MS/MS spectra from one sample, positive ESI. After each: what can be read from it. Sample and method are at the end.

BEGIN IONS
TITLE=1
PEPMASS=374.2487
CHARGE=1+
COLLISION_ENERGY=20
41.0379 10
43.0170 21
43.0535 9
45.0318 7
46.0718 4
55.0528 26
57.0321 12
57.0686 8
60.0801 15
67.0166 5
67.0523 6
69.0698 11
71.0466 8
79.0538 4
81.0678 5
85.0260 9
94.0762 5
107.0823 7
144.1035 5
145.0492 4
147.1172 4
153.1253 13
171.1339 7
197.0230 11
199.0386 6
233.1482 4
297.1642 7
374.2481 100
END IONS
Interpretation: Best ion formula, uncertain: C19H36NO6+. A better scan would help confirm this. It comes off at 477 s.
Fragment ions: 41.0379 C3H5+; 43.0170 C2H3O+; 43.0535 C3H7+; 45.0318 C2H5O+; 55.0528 C4H7+; 57.0321 C3H5O+; 57.0686 C4H9+; 60.0801 C3H10N+; 67.0166 C4H3O+; 67.0523 C5H7+; 69.0698 C5H9+; 79.0538 C6H7+; 81.0678 C6H9+; 145.0492 C6H9O4+; 147.1172 C11H15+; 153.1253 C10H17O+; 374.2481 C19H36NO6+ (precursor)

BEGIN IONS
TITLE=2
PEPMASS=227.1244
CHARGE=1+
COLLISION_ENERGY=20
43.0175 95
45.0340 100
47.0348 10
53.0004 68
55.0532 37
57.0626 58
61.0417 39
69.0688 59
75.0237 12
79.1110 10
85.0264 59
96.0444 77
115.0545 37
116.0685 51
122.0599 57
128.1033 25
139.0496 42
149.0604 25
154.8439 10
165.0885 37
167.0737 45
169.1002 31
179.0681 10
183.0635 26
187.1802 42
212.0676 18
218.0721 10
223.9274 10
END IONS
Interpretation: Best ion formula, uncertain: C12H19O4+. May be an in-source fragment. It comes off at 477 s.
Fragment ions: 43.0175 C2H3O+; 45.0340 C2H5O+; 53.0004 C3HO+; 55.0532 C4H7+; 69.0688 C5H9+; 85.0264 C4H5O2+; 115.0545 C9H7+; 149.0604 C9H9O2+ (C3H10O2 lost); 165.0885 C10H13O2+ (C2H6O2 lost); 179.0681 C10H11O3+ (C2H8O lost); 183.0635 C9H11O4+ (C3H8 lost)

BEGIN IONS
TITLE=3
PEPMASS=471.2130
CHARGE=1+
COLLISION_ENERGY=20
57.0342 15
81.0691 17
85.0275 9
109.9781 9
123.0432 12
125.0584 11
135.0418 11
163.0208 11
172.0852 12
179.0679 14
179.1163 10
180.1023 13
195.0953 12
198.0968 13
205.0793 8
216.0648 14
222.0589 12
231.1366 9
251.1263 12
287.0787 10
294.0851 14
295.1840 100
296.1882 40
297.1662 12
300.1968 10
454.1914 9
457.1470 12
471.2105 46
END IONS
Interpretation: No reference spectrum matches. No formula scored well. Losses from the precursor: C6H8O6 to 295.1840. By mass alone: 57.0342 C3H5O+. It comes off at 477 s.

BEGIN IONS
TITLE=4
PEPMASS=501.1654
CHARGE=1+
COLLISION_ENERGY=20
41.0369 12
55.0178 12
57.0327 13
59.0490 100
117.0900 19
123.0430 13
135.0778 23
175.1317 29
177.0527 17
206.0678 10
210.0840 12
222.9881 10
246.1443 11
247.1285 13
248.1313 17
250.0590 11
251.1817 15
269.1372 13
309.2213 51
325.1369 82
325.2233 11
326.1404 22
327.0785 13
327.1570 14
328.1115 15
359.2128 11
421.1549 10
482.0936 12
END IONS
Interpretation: Ion C24H30NaO10+, likely [M+Na]+ of C24H30O10; structure open. Another ion of the same compound would help confirm this. It comes off at 477 s.
Fragment ions: 41.0369 C3H5+; 55.0178 C3H3O+; 57.0327 C3H5O+; 59.0490 C3H7O+; 117.0900 C6H13O2+; 123.0430 C7H7O2+; 135.0778 C7H12NaO+; 175.1317 C9H19O3+; 247.1285 C13H20NaO3+; 325.1369 C18H22NaO4+; 327.0785 C16H16NaO6+

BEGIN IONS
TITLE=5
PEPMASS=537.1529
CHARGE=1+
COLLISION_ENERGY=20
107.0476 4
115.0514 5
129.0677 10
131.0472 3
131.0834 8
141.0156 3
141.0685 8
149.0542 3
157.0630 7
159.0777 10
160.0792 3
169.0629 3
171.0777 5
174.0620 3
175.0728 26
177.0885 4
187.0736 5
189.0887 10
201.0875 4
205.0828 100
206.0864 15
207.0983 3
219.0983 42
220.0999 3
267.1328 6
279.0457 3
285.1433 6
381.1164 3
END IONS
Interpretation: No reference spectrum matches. Ranked ion formulas (unconfirmed): C20H29N2O15+ (100% of fragment height). It comes off at 477 s.

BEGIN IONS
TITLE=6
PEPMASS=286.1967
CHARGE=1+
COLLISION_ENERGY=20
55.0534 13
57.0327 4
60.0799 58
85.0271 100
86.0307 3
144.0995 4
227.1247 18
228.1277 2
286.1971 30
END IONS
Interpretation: Best ion formula, uncertain: C15H28NO4+. Class: Fatty Acyls. It comes off at 477 s.
Fragment ions: 55.0534 C4H7+; 60.0799 C3H10N+; 85.0271 C4H5O2+; 227.1247 C12H19O4+ (C3H9N lost); 286.1971 C15H28NO4+ (precursor)

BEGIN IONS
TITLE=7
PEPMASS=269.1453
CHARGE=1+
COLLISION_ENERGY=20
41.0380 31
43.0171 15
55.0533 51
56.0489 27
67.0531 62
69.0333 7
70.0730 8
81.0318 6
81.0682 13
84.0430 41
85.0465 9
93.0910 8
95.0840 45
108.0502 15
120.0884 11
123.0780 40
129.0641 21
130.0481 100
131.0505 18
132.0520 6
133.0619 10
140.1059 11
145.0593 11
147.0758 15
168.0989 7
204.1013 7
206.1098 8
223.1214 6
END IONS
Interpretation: Best ion formula, uncertain: C13H21N2O4+. Class: Carboxylic acids and derivatives. It comes off at 477 s.
Fragment ions: 41.0380 C3H5+; 43.0171 C2H3O+; 55.0533 C4H7+; 56.0489 C3H6N+; 67.0531 C5H7+; 69.0333 C4H5O+; 81.0318 C5H5O+; 81.0682 C6H9+; 84.0430 C4H6NO+; 95.0840 C7H11+; 123.0780 C8H11O+; 129.0641 C5H9N2O2+; 130.0481 C5H8NO3+; 133.0619 C4H9N2O3+; 140.1059 C8H14NO+; 145.0593 C5H9N2O3+; 147.0758 C5H11N2O3+; 204.1013 C12H14NO2+ (CH7NO2 lost)

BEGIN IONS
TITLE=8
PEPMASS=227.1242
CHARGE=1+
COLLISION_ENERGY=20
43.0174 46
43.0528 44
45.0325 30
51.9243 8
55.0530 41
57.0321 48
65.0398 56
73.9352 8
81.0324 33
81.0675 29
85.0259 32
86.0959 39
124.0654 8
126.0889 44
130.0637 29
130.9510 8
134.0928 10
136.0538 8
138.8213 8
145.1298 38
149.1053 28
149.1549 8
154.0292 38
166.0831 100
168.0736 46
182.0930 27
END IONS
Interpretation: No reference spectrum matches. No formula scored well. Losses from the precursor: C6H10O4 to 81.0675. By mass alone: 86.0959 C5H12N+, 65.0398 C5H5+, 57.0321 C3H5O+, 55.0530 C4H7+, 45.0325 C2H5O+, 43.0528 C3H7+, 43.0174 C2H3O+. It comes off at 477 s.

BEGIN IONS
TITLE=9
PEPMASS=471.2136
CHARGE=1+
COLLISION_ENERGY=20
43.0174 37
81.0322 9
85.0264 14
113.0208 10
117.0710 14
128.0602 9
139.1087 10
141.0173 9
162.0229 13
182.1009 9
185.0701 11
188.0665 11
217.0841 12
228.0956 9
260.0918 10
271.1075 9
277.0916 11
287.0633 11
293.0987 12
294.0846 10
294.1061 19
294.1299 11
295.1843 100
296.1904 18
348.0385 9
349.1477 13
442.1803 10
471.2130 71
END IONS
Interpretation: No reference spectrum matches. No formula scored well. Losses from the precursor: C6H8O6 to 295.1843. By mass alone: 43.0174 C2H3O+. It comes off at 477 s.

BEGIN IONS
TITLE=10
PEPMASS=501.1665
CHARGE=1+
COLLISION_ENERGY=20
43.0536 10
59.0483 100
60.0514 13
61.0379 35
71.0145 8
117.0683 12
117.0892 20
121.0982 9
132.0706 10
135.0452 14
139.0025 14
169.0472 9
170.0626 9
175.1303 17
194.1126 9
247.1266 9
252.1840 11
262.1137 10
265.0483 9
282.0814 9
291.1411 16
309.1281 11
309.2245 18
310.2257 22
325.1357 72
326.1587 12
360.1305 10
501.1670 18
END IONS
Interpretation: Ion C24H30NaO10+, likely [M+Na]+ of C24H30O10; structure open. Another ion of the same compound would help confirm this. It comes off at 477 s.
Fragment ions: 43.0536 C3H7+; 59.0483 C3H7O+; 117.0892 C6H13O2+; 135.0452 C8H7O2+; 175.1303 C9H19O3+; 247.1266 C13H20NaO3+; 325.1357 C18H22NaO4+; 501.1670 C24H30NaO10+ (precursor)

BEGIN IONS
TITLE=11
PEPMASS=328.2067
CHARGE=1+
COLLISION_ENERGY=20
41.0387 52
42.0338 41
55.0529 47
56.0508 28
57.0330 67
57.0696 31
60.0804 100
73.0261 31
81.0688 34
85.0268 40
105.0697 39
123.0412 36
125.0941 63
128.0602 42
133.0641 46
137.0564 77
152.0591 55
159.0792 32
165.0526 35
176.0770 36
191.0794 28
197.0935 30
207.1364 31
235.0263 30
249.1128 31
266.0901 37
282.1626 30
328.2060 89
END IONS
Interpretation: Composition C17H30NO5+; not identified further. A better scan would help confirm this. It comes off at 478 s.
Fragment ions: 41.0387 C3H5+; 42.0338 C2H4N+; 55.0529 C4H7+; 56.0508 C3H6N+; 57.0330 C3H5O+; 57.0696 C4H9+; 60.0804 C3H10N+; 81.0688 C6H9+; 85.0268 C4H5O2+; 105.0697 C8H9+; 125.0941 C8H13O+; 133.0641 C9H9O+; 159.0792 C11H11O+; 165.0526 C9H9O3+; 197.0935 C14H13O+; 207.1364 C13H19O2+

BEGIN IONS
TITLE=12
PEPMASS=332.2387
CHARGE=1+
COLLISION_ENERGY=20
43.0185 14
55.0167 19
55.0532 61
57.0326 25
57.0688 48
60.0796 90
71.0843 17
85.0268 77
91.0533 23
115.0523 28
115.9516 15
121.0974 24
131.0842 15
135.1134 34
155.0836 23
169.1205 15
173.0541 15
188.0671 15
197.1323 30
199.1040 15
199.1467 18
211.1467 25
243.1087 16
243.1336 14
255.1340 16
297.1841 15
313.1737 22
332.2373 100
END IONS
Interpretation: Ion C17H34NO5+, likely [M+H]+ of C17H33NO5; structure open. A better scan would help confirm this. It comes off at 478 s.
Fragment ions: 43.0185 C2H3O+; 55.0167 C3H3O+; 55.0532 C4H7+; 57.0326 C3H5O+; 57.0688 C4H9+; 60.0796 C3H10N+; 71.0843 C5H11+; 85.0268 C4H5O2+; 91.0533 C7H7+; 115.0523 C9H7+; 131.0842 C10H11+; 155.0836 C12H11+; 169.1205 C10H17O2+; 199.1467 C15H19+

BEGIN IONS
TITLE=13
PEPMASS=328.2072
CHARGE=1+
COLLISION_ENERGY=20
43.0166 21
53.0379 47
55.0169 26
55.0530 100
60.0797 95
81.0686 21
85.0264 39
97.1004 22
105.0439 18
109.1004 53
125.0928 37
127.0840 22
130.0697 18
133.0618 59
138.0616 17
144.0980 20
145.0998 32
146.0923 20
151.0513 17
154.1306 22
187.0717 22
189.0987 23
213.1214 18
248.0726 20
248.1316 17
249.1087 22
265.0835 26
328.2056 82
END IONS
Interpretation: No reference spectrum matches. No formula scored well. By mass alone: 97.1004 C7H13+, 60.0797 C3H10N+, 55.0530 C4H7+, 55.0169 C3H3O+, 43.0166 C2H3O+. It comes off at 478 s.

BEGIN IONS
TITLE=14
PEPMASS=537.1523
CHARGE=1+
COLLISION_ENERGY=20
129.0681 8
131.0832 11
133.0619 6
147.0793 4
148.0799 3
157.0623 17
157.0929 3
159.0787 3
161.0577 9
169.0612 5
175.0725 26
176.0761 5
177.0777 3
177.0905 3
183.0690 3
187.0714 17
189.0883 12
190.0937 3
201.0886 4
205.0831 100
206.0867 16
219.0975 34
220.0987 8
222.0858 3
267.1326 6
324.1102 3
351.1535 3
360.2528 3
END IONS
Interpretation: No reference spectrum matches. Ranked ion formulas (unconfirmed): C20H29N2O15+ (94% of fragment height). It comes off at 478 s.

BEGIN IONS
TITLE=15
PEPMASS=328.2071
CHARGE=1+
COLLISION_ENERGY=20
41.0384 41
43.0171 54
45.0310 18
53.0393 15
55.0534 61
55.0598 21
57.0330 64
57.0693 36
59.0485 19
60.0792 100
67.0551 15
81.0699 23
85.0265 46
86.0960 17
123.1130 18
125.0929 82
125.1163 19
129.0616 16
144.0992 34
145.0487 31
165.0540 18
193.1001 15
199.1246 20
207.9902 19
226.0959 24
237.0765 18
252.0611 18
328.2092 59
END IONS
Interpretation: Composition C17H30NO5+; not identified further. A better scan would help confirm this. It comes off at 478 s.
Fragment ions: 41.0384 C3H5+; 43.0171 C2H3O+; 53.0393 C4H5+; 55.0534 C4H7+; 57.0330 C3H5O+; 57.0693 C4H9+; 59.0485 C3H7O+; 60.0792 C3H10N+; 67.0551 C5H7+; 81.0699 C6H9+; 85.0265 C4H5O2+; 86.0960 C5H12N+; 145.0487 C6H9O4+; 165.0540 C9H9O3+; 328.2092 C17H30NO5+ (precursor)

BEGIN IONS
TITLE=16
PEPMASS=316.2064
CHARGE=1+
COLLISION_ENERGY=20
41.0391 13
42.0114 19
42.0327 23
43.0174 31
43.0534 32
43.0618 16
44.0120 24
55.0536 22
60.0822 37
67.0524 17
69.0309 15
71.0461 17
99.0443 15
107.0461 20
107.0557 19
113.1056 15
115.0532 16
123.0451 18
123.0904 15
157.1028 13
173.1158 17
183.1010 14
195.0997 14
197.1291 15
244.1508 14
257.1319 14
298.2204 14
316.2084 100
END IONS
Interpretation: Best ion formula, uncertain: C16H30NO5+. A better scan would help confirm this. It comes off at 478 s.
Fragment ions: 41.0391 C3H5+; 42.0327 C2H4N+; 43.0174 C2H3O+; 43.0534 C3H7+; 44.0120 CH2NO+; 55.0536 C4H7+; 60.0822 C3H10N+; 67.0524 C5H7+; 99.0443 C5H7O2+; 115.0532 C9H7+; 123.0451 C7H7O2+; 173.1158 C9H17O3+; 183.1010 C10H15O3+; 244.1508 C12H22NO4+ (C4H8O lost); 316.2084 C16H30NO5+ (precursor)

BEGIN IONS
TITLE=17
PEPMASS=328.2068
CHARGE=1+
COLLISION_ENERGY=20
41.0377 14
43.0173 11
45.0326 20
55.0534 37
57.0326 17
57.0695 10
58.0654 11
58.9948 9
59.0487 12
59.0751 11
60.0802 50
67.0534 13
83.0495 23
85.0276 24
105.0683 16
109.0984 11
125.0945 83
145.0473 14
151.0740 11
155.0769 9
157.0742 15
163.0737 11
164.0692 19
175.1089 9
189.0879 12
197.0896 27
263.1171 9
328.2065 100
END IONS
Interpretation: Composition C17H30NO5+; not identified further. A better scan would help confirm this. It comes off at 479 s.
Fragment ions: 41.0377 C3H5+; 43.0173 C2H3O+; 45.0326 C2H5O+; 55.0534 C4H7+; 57.0326 C3H5O+; 57.0695 C4H9+; 58.0654 C3H8N+; 59.0487 C3H7O+; 60.0802 C3H10N+; 67.0534 C5H7+; 83.0495 C5H7O+; 85.0276 C4H5O2+; 105.0683 C8H9+; 125.0945 C8H13O+; 145.0473 C6H9O4+; 151.0740 C9H11O2+; 163.0737 C10H11O2+; 164.0692 C9H10NO2+; 175.1089 C12H15O+; 328.2065 C17H30NO5+ (precursor)

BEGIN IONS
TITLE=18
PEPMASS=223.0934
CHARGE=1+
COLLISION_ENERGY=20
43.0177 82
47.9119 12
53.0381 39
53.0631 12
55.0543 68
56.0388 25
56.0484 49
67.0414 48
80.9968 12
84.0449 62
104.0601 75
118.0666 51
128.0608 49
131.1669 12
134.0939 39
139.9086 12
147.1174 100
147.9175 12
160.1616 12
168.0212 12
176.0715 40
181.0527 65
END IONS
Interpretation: Composition C12H15O4+; not identified further. A better scan would help confirm this. It comes off at 479 s.

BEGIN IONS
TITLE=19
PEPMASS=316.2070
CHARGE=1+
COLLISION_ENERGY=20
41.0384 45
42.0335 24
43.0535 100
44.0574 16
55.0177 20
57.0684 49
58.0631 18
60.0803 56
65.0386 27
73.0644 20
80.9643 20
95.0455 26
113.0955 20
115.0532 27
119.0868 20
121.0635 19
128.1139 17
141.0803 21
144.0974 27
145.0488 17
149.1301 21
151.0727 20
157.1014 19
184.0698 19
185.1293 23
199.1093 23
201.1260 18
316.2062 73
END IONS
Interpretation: Best ion formula, uncertain: C16H30NO5+. A better scan would help confirm this. It comes off at 479 s.
Fragment ions: 41.0384 C3H5+; 42.0335 C2H4N+; 43.0535 C3H7+; 55.0177 C3H3O+; 57.0684 C4H9+; 58.0631 C3H8N+; 60.0803 C3H10N+; 65.0386 C5H5+; 73.0644 C4H9O+; 113.0955 C7H13O+; 115.0532 C9H7+; 119.0868 C9H11+; 121.0635 C8H9O+; 145.0488 C6H9O4+; 149.1301 C11H17+; 151.0727 C9H11O2+; 157.1014 C12H13+; 199.1093 C14H15O+; 201.1260 C14H17O+

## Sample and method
Sample origin: Homo sapiens
Mass spectrometer: Bruker TIMS tof MS
Material: urine
Extract: FASP filtrate
This injection: chromatography: Reversed phase; Bruker Intensity Solo 1.8 C18-2 (2.1 × 100 mm 1.8 μm 90 Å); sample source: Urine; factor: Metabolite peak Area
Dataset: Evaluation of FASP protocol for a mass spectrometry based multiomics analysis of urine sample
